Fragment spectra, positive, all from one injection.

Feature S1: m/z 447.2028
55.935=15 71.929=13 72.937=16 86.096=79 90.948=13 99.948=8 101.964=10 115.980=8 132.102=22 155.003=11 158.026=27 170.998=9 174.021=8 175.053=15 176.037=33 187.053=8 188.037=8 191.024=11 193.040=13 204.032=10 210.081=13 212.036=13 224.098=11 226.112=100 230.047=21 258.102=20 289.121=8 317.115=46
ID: Fragments with one fitting formula: 132.102 C6H14NO2+, 86.096 C5H12N+. Commonly read as 86.096 (leucine or isoleucine immonium), though other structures fit. No formula scored well. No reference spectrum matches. Elutes at 65 s.

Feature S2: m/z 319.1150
56.050=6 [C3H6N+] 84.044=100 [C4H6NO+] 86.097=19 [C5H12N+] 102.055=86 [C4H8NO2+] 105.980=6 117.979=4 130.050=31 [C5H8NO3+] 131.001=5 132.102=6 [C6H14NO2+] 136.062=6 142.016=9 144.032=7 144.056=3 144.066=22 [C6H10NO3+] 148.061=81 [C5H10NO4+] 151.931=4 158.011=6 160.027=10 162.942=6 172.060=21 [C7H10NO4+] 178.972=4 188.023=4 204.988=9 219.064=11 221.019=24 [C9H5N2O5+ loss of C3H14O3] 223.059=5 275.127=11 319.117=37 [C12H19N2O8+ (precursor)]
ID: [M+H]+ of C12H18N2O8; a weak lead is CC(=O)NC(CCC(=O)O)C(=O)NC(CCC(=O)O)C(=O)O or something close to it. This scan alone may not settle the call. Confidence 0.53. Elutes at 66 s.
Possible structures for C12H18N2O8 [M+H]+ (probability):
- 53% CC(=O)NC(CCC(=O)O)C(=O)NC(CCC(=O)O)C(=O)O
- 47% other

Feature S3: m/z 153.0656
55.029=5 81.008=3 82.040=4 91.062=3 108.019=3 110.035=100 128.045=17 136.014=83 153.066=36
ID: Composition C7H9N2O2+; not identified further. This scan alone may not settle the call. Elutes at 66 s.

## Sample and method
Source: Mus musculus
MS platform: Q Exactive
Material: ileum
Extract: 70% methanol
Project: BAAT knockout mouse metabolome
MassIVE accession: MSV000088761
